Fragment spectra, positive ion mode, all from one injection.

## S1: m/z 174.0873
# above 33% of base peak
114.055 [C5H8NO2+ loss of CH4N2O] / 128.070
# 8-33%
70.066 [C4H8N+] / 174.088 [C6H12N3O3+ precursor] / 82.065 [C5H8N+ loss of CH4N2O3]
# below 8%
71.050 [C4H7O+] / 60.056 / 85.065 / 96.942 / 115.039 / 112.087 / 88.076 / 67.055
Assignment: Likely formula C6H11N3O3 ([M+H]+, ion C6H12N3O3+).
Structure candidates for C6H11N3O3 [M+H]+, most likely first: 2-oxoarginine, N=C(N)NCCCC(=O)C(=O)O, p=0.41; 5-(hydrazinylmethylideneamino)-2-oxopentanoic acid, NN=CNCCCC(=O)C(=O)O, p=0.04; other, p=0.55

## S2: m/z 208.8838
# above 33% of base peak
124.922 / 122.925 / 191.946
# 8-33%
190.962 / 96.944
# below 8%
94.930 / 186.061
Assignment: Reads as inorganic or metal-containing ion.

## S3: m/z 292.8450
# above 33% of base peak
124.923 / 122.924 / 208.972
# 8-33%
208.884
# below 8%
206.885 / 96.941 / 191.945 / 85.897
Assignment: Reads as inorganic or metal-containing ion.

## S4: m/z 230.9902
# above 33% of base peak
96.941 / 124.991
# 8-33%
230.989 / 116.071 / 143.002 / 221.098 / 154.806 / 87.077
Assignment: Ion formula C6H8KO7+; adduct and structure open. This ion alone may not settle the call. Much of the strong signal is not assigned to this ion.

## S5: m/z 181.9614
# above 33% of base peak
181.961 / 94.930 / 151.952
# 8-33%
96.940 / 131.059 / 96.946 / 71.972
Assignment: Reads as inorganic or metal-containing ion.

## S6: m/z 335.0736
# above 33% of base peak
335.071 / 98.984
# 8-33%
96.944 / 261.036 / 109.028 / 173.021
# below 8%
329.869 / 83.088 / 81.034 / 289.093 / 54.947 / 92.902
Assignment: Mass differences fit C6H10O5 to 173.021. Small ions: 109.028 C6H5O2+.

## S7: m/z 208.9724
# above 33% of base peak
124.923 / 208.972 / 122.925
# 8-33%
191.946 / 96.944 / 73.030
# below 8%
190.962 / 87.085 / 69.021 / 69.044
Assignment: Reads as inorganic or metal-containing ion.

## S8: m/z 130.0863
# above 33% of base peak
84.081 [C5H10N+ loss of CH2O2]
# 8-33%
130.086 [C6H12NO2+ precursor] / 84.045 [C4H6NO+ loss of C2H6O]
# below 8%
70.066 [C4H8N+ loss of C2H4O2] / 56.050 / 85.065
Assignment: Tentatively Pipecolic acid, O=C(O)C1CCCCN1 (C6H11NO2, [M+H]+).
Structure candidates for C6H11NO2 [M+H]+, most likely first: Pipecolic acid, O=C(O)C1CCCCN1, p=0.70; other, p=0.30

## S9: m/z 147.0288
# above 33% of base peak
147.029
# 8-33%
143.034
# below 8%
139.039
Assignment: Ion formula C5H7O5+; adduct and structure open. This scan alone may not settle the call.

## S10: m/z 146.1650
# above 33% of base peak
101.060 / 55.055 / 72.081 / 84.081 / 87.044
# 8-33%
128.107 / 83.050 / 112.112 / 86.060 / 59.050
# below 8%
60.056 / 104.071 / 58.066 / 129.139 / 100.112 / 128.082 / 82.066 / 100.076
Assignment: Tentatively spermidine, NCCCCNCCCN (C7H19N3, [M+H]+). Much of the strong signal is not assigned to this ion.

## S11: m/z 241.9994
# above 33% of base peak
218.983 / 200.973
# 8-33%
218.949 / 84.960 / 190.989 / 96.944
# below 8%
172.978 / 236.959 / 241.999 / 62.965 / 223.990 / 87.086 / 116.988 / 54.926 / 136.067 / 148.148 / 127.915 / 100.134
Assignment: Reads as inorganic or metal-containing ion.

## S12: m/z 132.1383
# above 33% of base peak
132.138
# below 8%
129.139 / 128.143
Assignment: Ion formula C7H18NO+; adduct and structure open. This scan alone may not settle the call.

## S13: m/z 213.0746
# above 33% of base peak
196.048 [C6H11KN3O2+ loss of NH3] / 213.074 [C6H14KN4O2+ precursor]
# 8-33%
195.064 [C6H12KN4O+ loss of H2O] / 96.946 / 96.939
# below 8%
56.911 / 63.089
Assignment: Tentatively Arginine, NC(N)=NCCCC(N)C(=O)O (C6H14N4O2, [M+K]+). This ion alone may not settle the call.

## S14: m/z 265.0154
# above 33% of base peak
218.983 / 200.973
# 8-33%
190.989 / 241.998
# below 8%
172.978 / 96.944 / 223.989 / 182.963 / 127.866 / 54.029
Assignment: Reads as metal adduct ion.

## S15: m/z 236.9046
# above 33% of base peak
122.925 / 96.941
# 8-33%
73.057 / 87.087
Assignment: Reads as inorganic or metal-containing ion.

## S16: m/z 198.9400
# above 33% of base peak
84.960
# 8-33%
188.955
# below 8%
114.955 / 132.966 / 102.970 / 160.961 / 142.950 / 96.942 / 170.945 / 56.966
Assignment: Reads as inorganic or metal-containing ion.

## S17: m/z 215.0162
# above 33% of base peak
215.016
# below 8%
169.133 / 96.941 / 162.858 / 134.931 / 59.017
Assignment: Ion formula C6H8NaO7+; adduct and structure open. This ion alone may not settle the call.

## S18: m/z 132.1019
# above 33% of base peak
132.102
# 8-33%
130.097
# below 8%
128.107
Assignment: Ion formula C6H14NO2+; adduct and structure open.

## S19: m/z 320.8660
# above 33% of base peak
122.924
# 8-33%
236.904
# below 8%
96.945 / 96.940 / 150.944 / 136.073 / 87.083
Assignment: Reads as inorganic or metal-containing ion.

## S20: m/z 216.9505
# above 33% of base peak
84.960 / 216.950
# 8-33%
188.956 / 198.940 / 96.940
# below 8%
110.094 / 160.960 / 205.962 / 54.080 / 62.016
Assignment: Reads as inorganic or metal-containing ion.

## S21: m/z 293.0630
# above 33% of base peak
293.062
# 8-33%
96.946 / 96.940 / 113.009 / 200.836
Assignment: Reads as inorganic or metal-containing ion.

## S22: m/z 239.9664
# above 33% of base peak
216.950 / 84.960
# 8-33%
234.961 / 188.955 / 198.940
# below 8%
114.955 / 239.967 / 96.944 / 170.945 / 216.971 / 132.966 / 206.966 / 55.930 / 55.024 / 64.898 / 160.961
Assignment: Reads as inorganic or metal-containing ion.

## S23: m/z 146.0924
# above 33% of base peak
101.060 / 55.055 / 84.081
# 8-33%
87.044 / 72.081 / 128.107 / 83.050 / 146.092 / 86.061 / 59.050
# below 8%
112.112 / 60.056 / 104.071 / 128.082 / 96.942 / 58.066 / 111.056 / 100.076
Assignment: Likely formula C5H11N3O2 ([M+H]+, ion C5H12N3O2+).

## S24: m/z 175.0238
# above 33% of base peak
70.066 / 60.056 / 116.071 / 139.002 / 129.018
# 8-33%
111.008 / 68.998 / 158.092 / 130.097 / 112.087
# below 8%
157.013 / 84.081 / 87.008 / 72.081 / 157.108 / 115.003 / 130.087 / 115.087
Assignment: Mass differences fit 2 H2O to 139.002, CH2O2 to 129.018, CH2O2 + H2O to 111.008. Small ions: 129.018 C5H5O4+, 111.008 C5H3O3+, 87.008 C3H3O3+.

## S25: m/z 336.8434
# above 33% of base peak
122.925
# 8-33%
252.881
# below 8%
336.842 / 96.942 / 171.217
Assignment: Reads as inorganic or metal-containing ion.
